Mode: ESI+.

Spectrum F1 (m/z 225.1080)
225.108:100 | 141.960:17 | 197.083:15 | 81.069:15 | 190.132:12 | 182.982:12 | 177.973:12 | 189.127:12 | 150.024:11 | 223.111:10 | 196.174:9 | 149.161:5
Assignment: Ion formula probably C10H18NaO4+. This scan alone may not settle the call. Elutes at 72 s.

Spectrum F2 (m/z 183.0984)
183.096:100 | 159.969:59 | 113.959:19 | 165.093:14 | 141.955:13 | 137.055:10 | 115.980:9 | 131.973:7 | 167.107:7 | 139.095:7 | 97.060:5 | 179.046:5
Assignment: Likely inorganic or metal-containing ion. Elutes at 47 s.

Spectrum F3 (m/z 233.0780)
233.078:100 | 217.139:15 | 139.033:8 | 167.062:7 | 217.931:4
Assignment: Ion formula probably C11H14NaO4+. This scan alone may not settle the call. Elutes at 78 s.

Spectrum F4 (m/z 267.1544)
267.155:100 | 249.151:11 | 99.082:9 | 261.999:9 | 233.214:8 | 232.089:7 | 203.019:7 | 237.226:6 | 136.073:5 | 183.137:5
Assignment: Ion formula probably C13H24NaO4+. This scan alone may not settle the call. Elutes at 72 s.

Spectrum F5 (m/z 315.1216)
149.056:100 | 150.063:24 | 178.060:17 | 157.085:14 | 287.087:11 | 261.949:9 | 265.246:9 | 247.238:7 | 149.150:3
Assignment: Ion formula C18H19O5+; adduct and structure open. This scan alone may not settle the call. Some main peaks are unassigned, so the spectrum may be mixed. Elutes at 62 s.

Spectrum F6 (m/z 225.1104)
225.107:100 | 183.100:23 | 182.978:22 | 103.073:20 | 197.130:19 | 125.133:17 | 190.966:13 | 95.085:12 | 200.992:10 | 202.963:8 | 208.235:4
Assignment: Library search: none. No formula scored well. Losses from the precursor: C2H2O to 183.100. Small ions: 125.133 C9H17+. Elutes at 71 s.

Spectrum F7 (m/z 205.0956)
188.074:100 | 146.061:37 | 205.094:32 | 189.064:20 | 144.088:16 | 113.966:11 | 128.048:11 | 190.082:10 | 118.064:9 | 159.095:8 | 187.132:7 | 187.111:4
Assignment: Ion formula C11H13N2O2+; adduct and structure open. This scan alone may not settle the call. Some main peaks are unassigned, so the spectrum may be mixed. Elutes at 50 s.

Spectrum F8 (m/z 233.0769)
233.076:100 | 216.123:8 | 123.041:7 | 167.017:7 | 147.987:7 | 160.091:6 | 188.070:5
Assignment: Ion formula probably C11H14NaO4+. This scan alone may not settle the call. Elutes at 67 s.

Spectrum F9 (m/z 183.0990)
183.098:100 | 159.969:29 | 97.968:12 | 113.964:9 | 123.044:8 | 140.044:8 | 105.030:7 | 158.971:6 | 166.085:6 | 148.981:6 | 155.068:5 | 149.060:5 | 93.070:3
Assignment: Likely inorganic or metal-containing ion. This scan alone may not settle the call. Elutes at 49 s.

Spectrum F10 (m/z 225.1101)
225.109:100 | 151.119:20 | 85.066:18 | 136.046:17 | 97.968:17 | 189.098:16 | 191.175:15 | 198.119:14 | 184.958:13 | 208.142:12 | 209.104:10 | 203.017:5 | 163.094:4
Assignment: Ion formula probably C10H18NaO4+. This scan alone may not settle the call. Elutes at 61 s.

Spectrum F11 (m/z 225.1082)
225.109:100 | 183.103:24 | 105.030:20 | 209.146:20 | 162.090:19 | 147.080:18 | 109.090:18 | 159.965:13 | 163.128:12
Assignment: Ion formula probably C10H18NaO4+. This scan alone may not settle the call. Elutes at 66 s.

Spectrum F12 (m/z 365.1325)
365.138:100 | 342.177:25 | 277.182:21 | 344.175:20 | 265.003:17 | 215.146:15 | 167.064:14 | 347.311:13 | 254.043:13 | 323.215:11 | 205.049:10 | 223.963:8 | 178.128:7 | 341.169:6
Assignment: Ion formula probably C20H22NaO5+. Another ion of the same compound would help confirm this. Elutes at 62 s.

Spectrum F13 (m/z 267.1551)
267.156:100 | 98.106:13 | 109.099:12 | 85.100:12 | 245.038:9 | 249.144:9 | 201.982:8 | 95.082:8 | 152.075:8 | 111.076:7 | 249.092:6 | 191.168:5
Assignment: Ion formula probably C13H24NaO4+. This scan alone may not settle the call. Elutes at 68 s.

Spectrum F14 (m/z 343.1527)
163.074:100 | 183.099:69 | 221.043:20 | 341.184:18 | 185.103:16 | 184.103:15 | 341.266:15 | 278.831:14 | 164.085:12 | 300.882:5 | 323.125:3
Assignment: Ion formula probably C20H23O5+. Elutes at 72 s.

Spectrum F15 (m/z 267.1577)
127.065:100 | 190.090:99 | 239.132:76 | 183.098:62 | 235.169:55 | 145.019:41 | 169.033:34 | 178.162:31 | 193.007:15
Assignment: Ion formula probably C15H23O4+. This scan alone may not settle the call. Elutes at 58 s.

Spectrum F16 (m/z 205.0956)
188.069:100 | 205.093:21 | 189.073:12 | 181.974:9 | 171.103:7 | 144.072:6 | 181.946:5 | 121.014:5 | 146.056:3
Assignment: Ion formula C11H13N2O2+; adduct and structure open. This scan alone may not settle the call. Elutes at 48 s.

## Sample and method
Sample origin: Homo sapiens
MS platform: maXis
Preparation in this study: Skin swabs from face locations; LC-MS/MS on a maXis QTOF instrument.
Treatment: Colgate facial cleanser
Material: facial skin swab
Time: day 1, 4 hours after first use
Dataset: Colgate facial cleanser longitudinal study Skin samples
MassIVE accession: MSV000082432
